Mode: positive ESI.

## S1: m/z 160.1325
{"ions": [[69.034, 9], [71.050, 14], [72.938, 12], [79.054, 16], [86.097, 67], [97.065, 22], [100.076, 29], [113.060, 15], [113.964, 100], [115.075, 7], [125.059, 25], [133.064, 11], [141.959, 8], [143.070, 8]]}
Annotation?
Ion formula C8H18NO2+; adduct and structure open. Some main peaks are unassigned, so the spectrum may be mixed. tR 2.4 min.

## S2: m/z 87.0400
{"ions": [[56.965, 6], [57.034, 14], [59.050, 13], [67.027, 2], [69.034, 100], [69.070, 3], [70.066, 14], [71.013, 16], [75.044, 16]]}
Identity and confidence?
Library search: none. No formula scored well. tR 2.4 min.

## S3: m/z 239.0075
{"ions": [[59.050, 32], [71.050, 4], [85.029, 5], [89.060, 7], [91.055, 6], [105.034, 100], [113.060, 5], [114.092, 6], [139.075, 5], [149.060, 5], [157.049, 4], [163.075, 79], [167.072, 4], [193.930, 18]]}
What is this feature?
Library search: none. No formula scored well. Fragments with one fitting formula: 59.050 C3H7O+. tR 2.3 min.

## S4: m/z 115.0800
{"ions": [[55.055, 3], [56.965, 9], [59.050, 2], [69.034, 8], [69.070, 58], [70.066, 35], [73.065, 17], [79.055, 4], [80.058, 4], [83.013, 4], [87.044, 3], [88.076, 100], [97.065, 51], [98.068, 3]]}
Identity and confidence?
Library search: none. No formula scored well. tR 2.6 min.

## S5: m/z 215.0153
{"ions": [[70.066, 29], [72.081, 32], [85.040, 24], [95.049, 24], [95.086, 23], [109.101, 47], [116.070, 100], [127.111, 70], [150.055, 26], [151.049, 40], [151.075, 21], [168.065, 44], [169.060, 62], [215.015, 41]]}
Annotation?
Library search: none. No formula scored well. tR 2.2 min.

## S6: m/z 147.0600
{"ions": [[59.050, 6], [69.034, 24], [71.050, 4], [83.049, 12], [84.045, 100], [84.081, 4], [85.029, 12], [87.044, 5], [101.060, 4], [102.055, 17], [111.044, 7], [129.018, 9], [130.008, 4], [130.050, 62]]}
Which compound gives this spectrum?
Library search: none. No formula scored well. Fragments with one fitting formula: 84.045 C4H6NO+, 83.049 C5H7O+, 69.034 C4H5O+, 59.050 C3H7O+. Often a marker: 84.045 (glutamate or glutamine fragment); isomers are possible. tR 2.4 min.

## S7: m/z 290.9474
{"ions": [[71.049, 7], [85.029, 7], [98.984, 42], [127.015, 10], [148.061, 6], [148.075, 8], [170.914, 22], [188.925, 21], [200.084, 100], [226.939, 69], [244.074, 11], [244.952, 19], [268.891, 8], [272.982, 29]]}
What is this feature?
Reads as inorganic or metal-containing ion. This scan alone may not settle the call. Confidence 0.78. tR 2.6 min.

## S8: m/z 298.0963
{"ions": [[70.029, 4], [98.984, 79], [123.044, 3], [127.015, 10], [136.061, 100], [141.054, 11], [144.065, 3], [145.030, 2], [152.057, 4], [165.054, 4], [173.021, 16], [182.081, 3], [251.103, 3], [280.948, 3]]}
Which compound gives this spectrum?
Likely 5'-methylthioadenosine, CSCC1OC(n2cnc3c(N)ncnc32)C(O)C1O (C11H15N5O3S, [M+H]+). Confidence 0.70. tR 2.3 min.
Ranked candidates for C11H15N5O3S [M+H]+: 5'-methylthioadenosine, CSCC1OC(n2cnc3c(N)ncnc32)C(O)C1O: 0.70 | something else: 0.30
Fragment ions: 152.057 C5H6N5O+ | 141.054 C7H9O3+ | 136.061 C5H6N5+ protonated adenine

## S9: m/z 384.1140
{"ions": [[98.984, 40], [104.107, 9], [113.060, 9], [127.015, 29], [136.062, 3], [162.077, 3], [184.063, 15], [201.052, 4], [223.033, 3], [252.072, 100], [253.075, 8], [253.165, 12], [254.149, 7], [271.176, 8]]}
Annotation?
[M+H]+ of C14H17N5O8; best candidate, uncertain: S-N6-succinyladenosine, O=C(O)CC(Nc1ncnc2c1ncn2C1OC(CO)C(O)C1O)C(=O)O. Confidence 0.67. tR 2.4 min.
Ranked candidates for C14H17N5O8 [M+H]+: S-N6-succinyladenosine, O=C(O)CC(Nc1ncnc2c1ncn2C1OC(CO)C(O)C1O)C(=O)O: 0.67 | something else: 0.33
Fragment ions: 184.063 C11H8N2O+• | 113.060 C6H9O2+

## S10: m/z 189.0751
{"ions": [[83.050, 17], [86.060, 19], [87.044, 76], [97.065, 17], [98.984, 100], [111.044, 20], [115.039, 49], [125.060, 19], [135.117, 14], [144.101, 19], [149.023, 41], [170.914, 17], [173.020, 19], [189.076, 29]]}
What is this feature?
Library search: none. No formula scored well. Neutral losses: CH2O2 + H2O to 125.060. Fragments with one fitting formula: 125.060 C7H9O2+, 115.039 C5H7O3+, 111.044 C6H7O2+, 97.065 C6H9O+, 87.044 C4H7O2+, 86.060 C4H8NO+, 83.050 C5H7O+. tR 2.3 min.

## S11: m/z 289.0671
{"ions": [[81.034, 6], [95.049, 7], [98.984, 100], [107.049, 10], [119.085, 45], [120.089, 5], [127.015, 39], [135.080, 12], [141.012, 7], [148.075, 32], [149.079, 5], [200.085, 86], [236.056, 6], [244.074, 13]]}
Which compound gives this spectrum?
Ion formula probably C8H18O9P+. This scan alone may not settle the call. Some main peaks are unassigned, so the spectrum may be mixed. tR 2.3 min.

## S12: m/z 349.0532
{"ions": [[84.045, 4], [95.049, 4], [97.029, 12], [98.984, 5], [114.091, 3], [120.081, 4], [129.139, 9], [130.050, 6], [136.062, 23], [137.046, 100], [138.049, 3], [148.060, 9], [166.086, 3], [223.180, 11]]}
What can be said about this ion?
[M+H]+ of C10H13N4O8P; a weak lead is Inosine-5'-monophosphate, O=c1nc[nH]c2c1ncn2C1OC(COP(=O)(O)O)C(O)C1O or something close to it. Confidence 0.56. tR 2.3 min.
Ranked candidates for C10H13N4O8P [M+H]+: Inosine-5'-monophosphate, O=c1nc[nH]c2c1ncn2C1OC(COP(=O)(O)O)C(O)C1O: 0.49 | something else: 0.51
Fragment ions: 148.060 C5H10NO4+ | 137.046 C5H5N4O+ | 130.050 C5H8NO3+ | 97.029 C5H5O2+ | 95.049 C6H7O+ | 84.045 C4H6NO+

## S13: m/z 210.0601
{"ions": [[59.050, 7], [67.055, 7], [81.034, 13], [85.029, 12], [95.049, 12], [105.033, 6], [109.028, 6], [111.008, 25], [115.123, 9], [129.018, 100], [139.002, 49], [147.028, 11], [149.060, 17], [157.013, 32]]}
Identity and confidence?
Likely Citric acid, O=C(O)CC(O)(CC(=O)O)C(=O)O (C6H8O7, [M+NH4]+). Likely class: Carboxylic acids and derivatives. Confidence 0.82. tR 2.5 min.
Ranked candidates for C6H8O7 [M+NH4]+: Citric acid, O=C(O)CC(O)(CC(=O)O)C(=O)O: 0.82 | something else: 0.18
Fragment ions: 157.013 C6H5O5+ | 147.028 C5H7O5+ | 129.018 C5H5O4+ | 111.008 C5H3O3+ | 85.029 C4H5O2+ | 81.034 C5H5O+ | 67.055 C5H7+ | 59.050 C3H7O+

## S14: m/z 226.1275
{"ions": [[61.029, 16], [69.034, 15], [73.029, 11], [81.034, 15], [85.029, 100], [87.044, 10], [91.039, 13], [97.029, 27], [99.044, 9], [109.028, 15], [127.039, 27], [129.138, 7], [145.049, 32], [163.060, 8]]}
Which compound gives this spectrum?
[M+NH4]+ of C8H16O6; a weak lead is Eleutheroside C, CCOC1OC(CO)C(O)C(O)C1O or something close to it. Confidence 0.61. tR 2.2 min.
Ranked candidates for C8H16O6 [M+NH4]+: Eleutheroside C, CCOC1OC(CO)C(O)C(O)C1O: 0.61 | 5-ethoxy-2-(hydroxymethyl)oxane-3,4,5-triol, CCOC1(O)COC(CO)C(O)C1O: 0.05 | something else: 0.34
Fragment ions: 163.060 C6H11O5+ | 145.049 C6H9O4+ | 127.039 C6H7O3+ | 109.028 C6H5O2+ | 99.044 C5H7O2+ | 97.029 C5H5O2+ | 91.039 C3H7O3+ | 87.044 C4H7O2+ | 85.029 C4H5O2+ | 81.034 C5H5O+ | 73.029 C3H5O2+ | 69.034 C4H5O+ | 61.029 C2H5O2+

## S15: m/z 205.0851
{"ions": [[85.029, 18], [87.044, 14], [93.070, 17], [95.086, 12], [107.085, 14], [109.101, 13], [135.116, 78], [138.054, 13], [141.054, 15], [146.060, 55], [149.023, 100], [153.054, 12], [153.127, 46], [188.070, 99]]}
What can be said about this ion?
Ion formula probably C12H13O3+. Some main peaks are unassigned, so the spectrum may be mixed. tR 2.6 min.

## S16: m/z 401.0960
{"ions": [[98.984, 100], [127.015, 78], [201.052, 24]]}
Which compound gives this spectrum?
Ion formula probably C10H27O12P2+. Confidence 0.81. tR 2.3 min.
Ranked candidates for C5H13O6P [2M+H]+: 2,3-dihydroxypropyl ethyl hydrogen phosphate, CCOP(=O)(O)OCC(O)CO: 0.30 | 1,3-dihydroxypropan-2-yl ethyl hydrogen phosphate, CCOP(=O)(O)OC(CO)CO: 0.19 | something else: 0.51
Fragment ions: 201.052 C5H14O6P+ | 127.015 C2H8O4P+ | 98.984 H4O4P+

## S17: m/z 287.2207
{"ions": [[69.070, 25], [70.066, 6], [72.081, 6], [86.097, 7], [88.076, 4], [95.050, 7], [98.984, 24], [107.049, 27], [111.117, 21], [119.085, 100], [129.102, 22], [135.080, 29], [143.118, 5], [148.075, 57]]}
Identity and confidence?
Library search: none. No formula scored well. Fragments with one fitting formula: 111.117 C8H15+, 86.097 C5H12N+, 72.081 C4H10N+, 70.066 C4H8N+, 69.070 C5H9+. tR 2.5 min.

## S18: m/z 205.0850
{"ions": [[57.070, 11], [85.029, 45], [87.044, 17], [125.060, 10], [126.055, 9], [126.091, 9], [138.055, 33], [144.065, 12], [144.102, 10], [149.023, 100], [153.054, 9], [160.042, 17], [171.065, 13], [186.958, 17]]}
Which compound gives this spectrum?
Ion formula probably C12H13O3+. Confidence 0.88. tR 2.3 min.
Ranked candidates for C12H14O4 [M+H-H2O]+: Monobutyl phthalate, CCCCOC(=O)c1ccccc1C(=O)O: 0.10 | something else: 0.90
Fragment ions: 153.054 C8H9O3+ | 149.023 C8H5O3+ | 125.060 C7H9O2+ | 87.044 C4H7O2+ | 85.029 C4H5O2+ | 57.070 C4H9+

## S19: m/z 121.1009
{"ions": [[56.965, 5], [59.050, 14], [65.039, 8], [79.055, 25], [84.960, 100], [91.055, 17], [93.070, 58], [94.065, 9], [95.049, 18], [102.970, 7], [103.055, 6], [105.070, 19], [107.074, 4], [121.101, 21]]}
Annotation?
Ion formula C9H13+; adduct and structure open. tR 2.5 min.

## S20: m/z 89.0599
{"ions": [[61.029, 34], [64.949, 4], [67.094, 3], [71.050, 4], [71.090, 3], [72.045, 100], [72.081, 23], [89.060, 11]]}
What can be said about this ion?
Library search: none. No formula scored well. Neutral losses: C2H4 to 61.029. Fragments with one fitting formula: 61.029 C2H5O2+. tR 2.5 min.

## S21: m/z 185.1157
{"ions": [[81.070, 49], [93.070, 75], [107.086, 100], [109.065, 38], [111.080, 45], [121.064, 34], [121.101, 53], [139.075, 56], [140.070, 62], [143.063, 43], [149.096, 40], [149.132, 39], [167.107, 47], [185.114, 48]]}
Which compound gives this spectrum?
Likely formula C10H16O3 ([M+H]+, ion C10H17O3+). Confidence 0.79. tR 2.4 min.
Fragment ions: 167.107 C10H15O2+ | 149.096 C10H13O+ | 139.075 C8H11O2+ | 121.101 C9H13+ | 121.064 C8H9O+ | 111.080 C7H11O+ | 109.065 C7H9O+ | 107.086 C8H11+ | 93.070 C7H9+ | 81.070 C6H9+

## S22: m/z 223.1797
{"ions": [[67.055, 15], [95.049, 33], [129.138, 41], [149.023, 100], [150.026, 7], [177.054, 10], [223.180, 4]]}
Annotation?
Ion formula C13H23N2O+; adduct and structure open. This scan alone may not settle the call. Some main peaks are unassigned, so the spectrum may be mixed. tR 2.5 min.

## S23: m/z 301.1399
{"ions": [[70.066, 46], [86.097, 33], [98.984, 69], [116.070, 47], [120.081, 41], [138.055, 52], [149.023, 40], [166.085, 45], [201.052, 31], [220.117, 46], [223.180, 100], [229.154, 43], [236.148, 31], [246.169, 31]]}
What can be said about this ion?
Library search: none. No formula scored well. Fragments with one fitting formula: 138.055 C7H8NO2+, 120.081 C8H10N+, 116.070 C5H10NO2+, 86.097 C5H12N+, 70.066 C4H8N+. Often a marker: 120.081 (phenylalanine immonium), 86.097 (leucine or isoleucine immonium), 70.066 (proline immonium); isomers are possible. tR 2.3 min.

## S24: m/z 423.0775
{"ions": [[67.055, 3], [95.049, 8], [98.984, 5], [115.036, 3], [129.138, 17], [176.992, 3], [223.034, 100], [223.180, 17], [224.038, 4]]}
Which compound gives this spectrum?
Ion formula probably C10H26NaO12P2+. Another ion of the same compound would help confirm this. Confidence 0.79. tR 2.5 min.
Fragment ions: 223.034 C5H13NaO6P+ | 95.049 C6H7O+

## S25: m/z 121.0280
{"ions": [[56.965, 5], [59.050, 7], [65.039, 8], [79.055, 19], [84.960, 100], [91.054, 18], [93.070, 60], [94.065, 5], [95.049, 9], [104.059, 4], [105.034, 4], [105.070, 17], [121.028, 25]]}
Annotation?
Ion formula probably C7H5O2+. This scan alone may not settle the call. Some main peaks are unassigned, so the spectrum may be mixed. tR 2.4 min.

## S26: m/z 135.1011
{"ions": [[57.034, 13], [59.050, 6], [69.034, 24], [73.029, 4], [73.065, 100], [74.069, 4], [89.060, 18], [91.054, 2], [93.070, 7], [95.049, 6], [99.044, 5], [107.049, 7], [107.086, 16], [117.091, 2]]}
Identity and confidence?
Likely 2-(2-Ethoxyethoxy)ethanol, CCOCCOCCO (C6H14O3, [M+H]+). Likely class: Organooxygen compounds. Confidence 0.77. tR 2.5 min.
Ranked candidates for C6H14O3 [M+H]+: 2-(2-Ethoxyethoxy)ethanol, CCOCCOCCO: 0.77 | something else: 0.23
Fragment ions: 89.060 C4H9O2+ | 73.065 C4H9O+ from *CCOCC | 69.034 C4H5O+ | 59.050 C3H7O+ | 57.034 C3H5O+

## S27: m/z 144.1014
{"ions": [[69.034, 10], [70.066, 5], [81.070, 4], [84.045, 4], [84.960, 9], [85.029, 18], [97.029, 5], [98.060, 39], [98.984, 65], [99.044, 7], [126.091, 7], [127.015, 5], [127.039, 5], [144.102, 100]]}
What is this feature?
Ion formula C7H14NO2+; adduct and structure open. Confidence 0.97. tR 2.3 min.
Fragment ions: 144.102 C7H14NO2+ (precursor) | 126.091 C7H12NO+ | 99.044 C5H7O2+ | 98.060 C5H8NO+ | 85.029 C4H5O2+ | 84.045 C4H6NO+ | 81.070 C6H9+ | 70.066 C4H8N+ | 69.034 C4H5O+

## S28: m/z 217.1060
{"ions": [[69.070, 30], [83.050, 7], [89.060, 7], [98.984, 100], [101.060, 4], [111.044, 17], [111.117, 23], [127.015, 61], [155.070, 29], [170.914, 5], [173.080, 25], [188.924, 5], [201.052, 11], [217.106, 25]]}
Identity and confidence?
Ion formula C10H17O5+; adduct and structure open. This scan alone may not settle the call. Some main peaks are unassigned, so the spectrum may be mixed. tR 2.6 min.

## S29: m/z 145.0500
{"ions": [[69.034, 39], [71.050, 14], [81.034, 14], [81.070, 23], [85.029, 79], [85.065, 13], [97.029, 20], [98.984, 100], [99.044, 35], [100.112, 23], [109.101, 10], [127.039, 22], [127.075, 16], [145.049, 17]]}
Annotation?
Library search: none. No formula scored well. Neutral losses: H2O to 127.039, CH2O2 to 99.044, C2H4O2 to 85.029, C2H2O3 to 71.050. Fragments with one fitting formula: 127.039 C6H7O3+, 99.044 C5H7O2+, 97.029 C5H5O2+, 85.065 C5H9O+, 85.029 C4H5O2+, 81.034 C5H5O+, 71.050 C4H7O+, 69.034 C4H5O+. tR 2.5 min.

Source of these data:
Listed for the study as a whole: Bacteria, Fungi
MS platform: Q Exactive Plus
Preparation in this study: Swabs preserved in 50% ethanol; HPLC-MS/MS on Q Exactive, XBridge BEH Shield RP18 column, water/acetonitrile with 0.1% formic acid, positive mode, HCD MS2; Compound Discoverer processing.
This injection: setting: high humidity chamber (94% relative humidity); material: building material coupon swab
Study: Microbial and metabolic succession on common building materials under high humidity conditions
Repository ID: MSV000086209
